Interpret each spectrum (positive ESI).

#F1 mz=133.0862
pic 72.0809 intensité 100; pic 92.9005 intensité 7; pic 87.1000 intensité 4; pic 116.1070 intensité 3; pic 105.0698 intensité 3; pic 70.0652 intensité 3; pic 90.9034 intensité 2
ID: Likely formula C6H12O3 ([M+H]+, ion C6H13O3+). Some main peaks are unassigned, so the spectrum may be mixed. Retention 1.0 min. Collision energy 57.

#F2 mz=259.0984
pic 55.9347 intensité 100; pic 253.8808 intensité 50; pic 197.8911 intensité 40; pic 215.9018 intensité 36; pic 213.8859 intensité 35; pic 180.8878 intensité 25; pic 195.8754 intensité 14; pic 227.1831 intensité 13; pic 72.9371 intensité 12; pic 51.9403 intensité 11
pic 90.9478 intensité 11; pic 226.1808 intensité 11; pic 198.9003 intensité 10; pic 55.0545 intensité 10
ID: By mass alone: 55.0545 C4H7+. The spectrum may be mixed. Retention 1.0 min. Collision energy 57.

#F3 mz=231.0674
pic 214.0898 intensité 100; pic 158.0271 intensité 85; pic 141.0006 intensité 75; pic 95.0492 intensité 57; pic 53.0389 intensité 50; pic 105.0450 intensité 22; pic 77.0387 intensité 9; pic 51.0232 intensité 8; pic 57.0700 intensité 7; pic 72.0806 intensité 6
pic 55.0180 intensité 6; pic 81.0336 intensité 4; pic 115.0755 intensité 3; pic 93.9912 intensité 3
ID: By mass alone: 105.0450 C6H5N2+, 95.0492 C6H7O+, 77.0387 C6H5+, 57.0700 C4H9+, 55.0180 C3H3O+, 53.0389 C4H5+, 51.0232 C4H3+. Retention 1.0 min. Collision energy 57.

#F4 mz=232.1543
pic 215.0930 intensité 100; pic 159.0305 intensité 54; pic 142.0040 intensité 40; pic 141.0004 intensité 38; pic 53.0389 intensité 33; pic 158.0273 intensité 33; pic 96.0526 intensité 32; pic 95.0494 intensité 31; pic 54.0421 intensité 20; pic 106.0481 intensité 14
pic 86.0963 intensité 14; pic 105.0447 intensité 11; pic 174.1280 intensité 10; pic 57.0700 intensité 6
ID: Ion formula probably C11H22NO4+. This scan alone may not settle the call. Some main peaks are unassigned, so the spectrum may be mixed. The spectrum may be mixed. Retention 1.1 min. Collision energy 57.

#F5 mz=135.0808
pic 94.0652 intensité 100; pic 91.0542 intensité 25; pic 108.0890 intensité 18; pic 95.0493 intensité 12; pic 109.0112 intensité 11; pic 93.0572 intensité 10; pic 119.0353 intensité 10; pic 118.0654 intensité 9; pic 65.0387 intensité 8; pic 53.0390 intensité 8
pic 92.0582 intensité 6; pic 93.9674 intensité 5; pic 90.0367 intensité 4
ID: Likely formula C9H10O ([M+H]+, ion C9H11O+). Some main peaks are unassigned, so the spectrum may be mixed. The spectrum may be mixed. Retention 1.1 min. Collision energy 57.

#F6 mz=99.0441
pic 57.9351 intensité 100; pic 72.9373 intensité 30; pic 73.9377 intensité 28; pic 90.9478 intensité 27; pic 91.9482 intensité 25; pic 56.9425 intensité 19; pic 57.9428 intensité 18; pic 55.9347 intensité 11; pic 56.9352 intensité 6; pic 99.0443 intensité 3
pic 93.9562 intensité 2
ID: Likely inorganic or metal-containing ion. Estimated probability 0.80. Retention 1.1 min. Collision energy 57.

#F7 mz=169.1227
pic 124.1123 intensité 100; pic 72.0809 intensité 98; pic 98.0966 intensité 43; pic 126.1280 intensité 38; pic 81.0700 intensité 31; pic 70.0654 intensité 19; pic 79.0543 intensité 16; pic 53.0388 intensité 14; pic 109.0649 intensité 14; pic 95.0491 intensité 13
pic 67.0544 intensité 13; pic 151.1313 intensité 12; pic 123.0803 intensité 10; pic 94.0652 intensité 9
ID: By mass alone: 124.1123 C8H14N+, 123.0803 C8H11O+, 109.0649 C7H9O+, 98.0966 C6H12N+, 95.0491 C6H7O+, 94.0652 C6H8N+, 81.0700 C6H9+, 79.0543 C6H7+, 67.0544 C5H7+, 53.0388 C4H5+. Retention 1.1 min. Collision energy 57.

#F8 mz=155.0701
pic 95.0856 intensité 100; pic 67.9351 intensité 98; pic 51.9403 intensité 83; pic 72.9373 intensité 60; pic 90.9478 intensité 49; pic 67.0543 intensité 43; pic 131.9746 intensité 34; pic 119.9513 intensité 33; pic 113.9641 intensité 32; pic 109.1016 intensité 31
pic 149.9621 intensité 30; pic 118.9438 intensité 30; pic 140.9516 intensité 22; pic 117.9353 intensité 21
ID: By mass alone: 95.0856 C7H11+, 67.0543 C5H7+. The spectrum may be mixed. Retention 1.1 min. Collision energy 57.

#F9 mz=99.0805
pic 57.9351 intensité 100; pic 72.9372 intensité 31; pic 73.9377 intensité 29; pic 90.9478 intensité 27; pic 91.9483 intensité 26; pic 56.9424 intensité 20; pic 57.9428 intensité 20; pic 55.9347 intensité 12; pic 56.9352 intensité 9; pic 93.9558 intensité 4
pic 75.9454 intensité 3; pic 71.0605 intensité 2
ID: Likely inorganic or metal-containing ion. Estimated probability 0.80. The spectrum may be mixed. Retention 1.1 min. Collision energy 57.

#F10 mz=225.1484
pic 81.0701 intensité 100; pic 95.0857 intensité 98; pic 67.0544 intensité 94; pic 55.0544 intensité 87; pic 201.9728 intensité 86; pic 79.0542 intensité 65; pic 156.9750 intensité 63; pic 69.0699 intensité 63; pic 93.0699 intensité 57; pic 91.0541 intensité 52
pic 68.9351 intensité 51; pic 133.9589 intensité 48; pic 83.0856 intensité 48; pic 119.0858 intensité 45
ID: Ion formula probably C13H21O3+. Estimated probability 0.81. Retention 1.1 min. Collision energy 57.
Assigned peaks: m/z 119.0858 C9H11+; m/z 95.0857 C7H11+; m/z 93.0699 C7H9+; m/z 91.0541 C7H7+; m/z 83.0856 C6H11+; m/z 81.0701 C6H9+; m/z 79.0542 C6H7+; m/z 69.0699 C5H9+; m/z 67.0544 C5H7+; m/z 55.0544 C4H7+

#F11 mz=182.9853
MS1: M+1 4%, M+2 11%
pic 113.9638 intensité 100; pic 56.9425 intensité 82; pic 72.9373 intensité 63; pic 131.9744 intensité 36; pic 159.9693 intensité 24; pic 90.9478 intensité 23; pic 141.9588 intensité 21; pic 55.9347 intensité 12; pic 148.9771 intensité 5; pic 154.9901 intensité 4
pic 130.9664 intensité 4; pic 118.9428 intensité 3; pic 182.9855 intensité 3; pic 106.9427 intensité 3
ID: Likely inorganic or metal-containing ion. Estimated probability 0.80. Retention 1.1 min. Collision energy 57.

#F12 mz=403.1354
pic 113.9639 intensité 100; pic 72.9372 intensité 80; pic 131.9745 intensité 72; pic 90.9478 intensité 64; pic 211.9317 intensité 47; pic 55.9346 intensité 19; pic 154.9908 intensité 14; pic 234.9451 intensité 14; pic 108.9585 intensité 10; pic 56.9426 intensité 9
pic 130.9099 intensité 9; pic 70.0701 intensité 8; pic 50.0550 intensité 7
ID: Reads as iron adduct ion (FeC16H31N2O4S+). Estimated probability 0.71. Retention 1.1 min. Collision energy 57.

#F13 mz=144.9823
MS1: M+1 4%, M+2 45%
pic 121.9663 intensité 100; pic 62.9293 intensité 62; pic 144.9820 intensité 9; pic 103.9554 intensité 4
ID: Likely inorganic or metal-containing ion. Estimated probability 0.80. Retention 1.1 min. Collision energy 57.

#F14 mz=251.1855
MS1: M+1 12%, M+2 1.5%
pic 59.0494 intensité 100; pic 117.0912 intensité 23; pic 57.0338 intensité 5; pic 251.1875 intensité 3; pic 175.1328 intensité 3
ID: [M+H]+ of C12H26O5; best candidate, uncertain: Tetrapropylene glycol, CC(O)COC(C)COC(C)COC(C)CO. Estimated probability 0.53. Retention 1.1 min. Collision energy 57.
Assigned peaks: m/z 251.1875 C12H27O5+ (precursor); m/z 117.0912 C6H13O2+; m/z 59.0494 C3H7O+; m/z 57.0338 C3H5O+
Ranked candidates for C12H26O5 [M+H]+: Tetrapropylene glycol, CC(O)COC(C)COC(C)COC(C)CO, p=53%; CC(O)COCC(C)OC(C)COCC(C)O, p=7%; 1-[2-[2-(2-hydroxypropoxy)propoxy]propoxy]propan-2-ol, CC(O)COCC(C)OCC(C)OCC(C)O, p=6%; 3-[3-[3-(3-hydroxypropoxy)propoxy]propoxy]propan-1-ol, OCCCOCCCOCCCOCCCO, p=4%; not listed, p=30%

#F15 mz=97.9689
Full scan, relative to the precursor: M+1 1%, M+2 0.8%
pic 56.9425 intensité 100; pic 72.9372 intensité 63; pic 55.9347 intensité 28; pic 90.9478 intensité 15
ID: Likely inorganic or metal-containing ion. Estimated probability 0.80. Retention 1.1 min. Collision energy 57.

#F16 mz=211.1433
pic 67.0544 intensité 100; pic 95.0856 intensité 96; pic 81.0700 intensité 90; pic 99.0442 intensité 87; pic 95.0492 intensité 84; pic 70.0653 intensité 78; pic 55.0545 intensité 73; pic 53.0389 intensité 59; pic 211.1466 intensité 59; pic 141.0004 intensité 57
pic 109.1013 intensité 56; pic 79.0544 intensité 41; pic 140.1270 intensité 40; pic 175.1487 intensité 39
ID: By mass alone: 109.1013 C8H13+, 99.0442 C5H7O2+, 95.0856 C7H11+, 95.0492 C6H7O+, 81.0700 C6H9+, 79.0544 C6H7+, 70.0653 C4H8N+, 67.0544 C5H7+, 55.0545 C4H7+, 53.0389 C4H5+. Often a marker: 70.0653 (proline immonium); isomers are possible. The spectrum may be mixed. Retention 1.1 min. Collision energy 57.

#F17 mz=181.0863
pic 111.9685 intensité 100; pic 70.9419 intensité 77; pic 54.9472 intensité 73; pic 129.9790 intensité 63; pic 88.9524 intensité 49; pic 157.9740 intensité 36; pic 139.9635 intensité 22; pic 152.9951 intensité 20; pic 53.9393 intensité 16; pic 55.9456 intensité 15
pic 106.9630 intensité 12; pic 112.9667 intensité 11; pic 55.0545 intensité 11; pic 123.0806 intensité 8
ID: Ion formula probably C10H13O3+. The call may need more than this one scan. Some main peaks are unassigned, so the spectrum may be mixed. The spectrum may be mixed. Retention 1.1 min. Collision energy 57.

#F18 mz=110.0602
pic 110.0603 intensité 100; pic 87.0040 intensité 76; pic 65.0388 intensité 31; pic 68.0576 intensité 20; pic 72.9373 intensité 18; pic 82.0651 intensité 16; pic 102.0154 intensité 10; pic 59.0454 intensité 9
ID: Likely formula C6H7NO ([M+H]+, ion C6H8NO+). The spectrum may be mixed. Retention 1.1 min. Collision energy 57.

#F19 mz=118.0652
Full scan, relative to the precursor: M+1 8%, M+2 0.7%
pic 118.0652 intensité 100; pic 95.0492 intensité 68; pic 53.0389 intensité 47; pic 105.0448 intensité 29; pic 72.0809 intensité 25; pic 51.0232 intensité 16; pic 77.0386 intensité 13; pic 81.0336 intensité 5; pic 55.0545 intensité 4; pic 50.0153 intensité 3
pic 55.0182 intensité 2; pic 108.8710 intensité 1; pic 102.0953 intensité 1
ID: Composition C8H8N+; not identified further. Retention 1.1 min. Collision energy 57.

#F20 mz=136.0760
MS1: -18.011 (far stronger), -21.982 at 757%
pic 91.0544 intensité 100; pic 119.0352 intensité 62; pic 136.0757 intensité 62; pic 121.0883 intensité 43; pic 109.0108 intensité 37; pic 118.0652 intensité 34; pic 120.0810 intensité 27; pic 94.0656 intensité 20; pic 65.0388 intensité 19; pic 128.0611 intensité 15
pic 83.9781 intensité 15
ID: Composition C8H10NO+; not identified further. Retention 1.1 min. Collision energy 57.

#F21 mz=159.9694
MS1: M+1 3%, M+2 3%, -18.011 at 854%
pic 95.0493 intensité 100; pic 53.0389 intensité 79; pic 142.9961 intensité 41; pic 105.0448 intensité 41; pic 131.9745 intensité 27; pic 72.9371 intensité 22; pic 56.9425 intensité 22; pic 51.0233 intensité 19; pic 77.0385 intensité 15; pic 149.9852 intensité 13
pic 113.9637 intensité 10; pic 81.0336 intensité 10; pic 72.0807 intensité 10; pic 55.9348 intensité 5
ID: Reads as iron adduct ion (FeC3H6NO3+). This scan alone may not settle the call. Estimated probability 0.95. Retention 1.1 min. Collision energy 57.

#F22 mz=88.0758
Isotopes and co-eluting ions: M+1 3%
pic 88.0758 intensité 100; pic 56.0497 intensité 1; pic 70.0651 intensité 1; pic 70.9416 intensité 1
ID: Likely formula C4H9NO ([M+H]+, ion C4H10NO+). Estimated probability 0.77. Retention 1.1 min. Collision energy 57.
Assigned peaks: m/z 88.0758 C4H10NO+ (precursor); m/z 70.0651 C4H8N+ loss of H2O; m/z 56.0497 C3H6N+ loss of CH4O
Ranked candidates for C4H9NO [M+H]+: 2-(1-Aziridinyl)ethanol, OCCN1CC1, p=26%; 3-ethylaziridin-2-ol, CCC1NC1O, p=5%; butanal oxime, CCCC=NO, p=3%; not listed, p=66%

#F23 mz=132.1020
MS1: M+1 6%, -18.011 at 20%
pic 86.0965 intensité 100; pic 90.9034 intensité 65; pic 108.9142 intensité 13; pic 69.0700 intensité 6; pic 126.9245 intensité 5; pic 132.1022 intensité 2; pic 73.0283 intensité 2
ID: [M+H]+ of C6H13NO2; a weak lead is Leucine, CC(C)CC(N)C(=O)O or something close to it. Estimated probability 0.55. Retention 1.2 min. Collision energy 57.
Assigned peaks: m/z 132.1022 C6H14NO2+ (precursor); m/z 86.0965 C5H12N+ loss of CH2O2; m/z 69.0700 C5H9+ loss of CH5NO2
Ranked candidates for C6H13NO2 [M+H]+: Leucine, CC(C)CC(N)C(=O)O, p=55%; Isoleucine, CCC(C)C(N)C(=O)O, p=10%; not listed, p=35%

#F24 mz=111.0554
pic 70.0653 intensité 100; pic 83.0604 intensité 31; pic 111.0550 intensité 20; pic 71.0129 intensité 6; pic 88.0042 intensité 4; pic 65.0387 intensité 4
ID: Likely formula C5H6N2O ([M+H]+, ion C5H7N2O+). The spectrum may be mixed. Retention 1.2 min. Collision energy 57.

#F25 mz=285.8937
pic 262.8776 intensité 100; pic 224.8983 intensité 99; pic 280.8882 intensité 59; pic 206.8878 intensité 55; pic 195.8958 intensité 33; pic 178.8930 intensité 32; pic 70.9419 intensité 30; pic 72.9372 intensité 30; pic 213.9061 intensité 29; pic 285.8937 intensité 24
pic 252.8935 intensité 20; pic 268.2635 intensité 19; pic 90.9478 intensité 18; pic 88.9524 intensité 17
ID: Likely inorganic or metal-containing ion. Estimated probability 0.80. Retention 1.2 min. Collision energy 57.

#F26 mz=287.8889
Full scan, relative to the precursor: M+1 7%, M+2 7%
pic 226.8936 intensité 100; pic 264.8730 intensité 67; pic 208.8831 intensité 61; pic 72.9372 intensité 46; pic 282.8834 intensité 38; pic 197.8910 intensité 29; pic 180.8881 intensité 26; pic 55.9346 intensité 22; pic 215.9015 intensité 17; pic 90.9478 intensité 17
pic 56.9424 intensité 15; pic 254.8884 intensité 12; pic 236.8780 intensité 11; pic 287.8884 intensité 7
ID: Likely inorganic or metal-containing ion. Estimated probability 0.80. Retention 1.2 min. Collision energy 57.

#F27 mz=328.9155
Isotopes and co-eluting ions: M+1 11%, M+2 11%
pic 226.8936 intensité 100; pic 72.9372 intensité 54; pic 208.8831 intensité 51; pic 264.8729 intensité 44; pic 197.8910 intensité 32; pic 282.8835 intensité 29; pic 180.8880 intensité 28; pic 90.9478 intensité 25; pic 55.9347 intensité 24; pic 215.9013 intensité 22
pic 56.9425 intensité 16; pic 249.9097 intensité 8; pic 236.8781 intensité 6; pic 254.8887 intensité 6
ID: Likely inorganic or metal-containing ion. Estimated probability 0.80. Retention 1.2 min. Collision energy 57.

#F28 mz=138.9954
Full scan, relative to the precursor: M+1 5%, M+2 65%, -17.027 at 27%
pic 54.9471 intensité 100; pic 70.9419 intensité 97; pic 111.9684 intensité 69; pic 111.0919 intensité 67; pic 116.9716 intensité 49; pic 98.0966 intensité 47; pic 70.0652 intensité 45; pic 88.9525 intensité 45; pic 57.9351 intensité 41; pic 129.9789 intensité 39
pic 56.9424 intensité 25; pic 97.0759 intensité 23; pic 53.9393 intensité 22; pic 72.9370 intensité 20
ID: Likely inorganic or metal-containing ion. Estimated probability 0.80. Retention 1.2 min. Collision energy 57.

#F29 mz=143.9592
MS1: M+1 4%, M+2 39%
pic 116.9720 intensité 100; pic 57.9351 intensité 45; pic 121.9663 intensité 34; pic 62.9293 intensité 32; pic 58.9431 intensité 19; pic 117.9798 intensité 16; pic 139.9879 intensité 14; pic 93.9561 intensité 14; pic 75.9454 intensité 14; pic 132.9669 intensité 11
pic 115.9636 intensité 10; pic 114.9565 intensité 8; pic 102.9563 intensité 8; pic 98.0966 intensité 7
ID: Likely inorganic or metal-containing ion. Estimated probability 0.80. Retention 1.2 min. Collision energy 57.

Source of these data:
Source given for the study: Eggerthella lenta
Acquired on: Thermo Q Exactive HF hybrid Orbitrap
This injection: material: Bacterial culture supernatant; sample: HR_c_TP3i_3; time point: TP3; arg group: HR; strain: c
Data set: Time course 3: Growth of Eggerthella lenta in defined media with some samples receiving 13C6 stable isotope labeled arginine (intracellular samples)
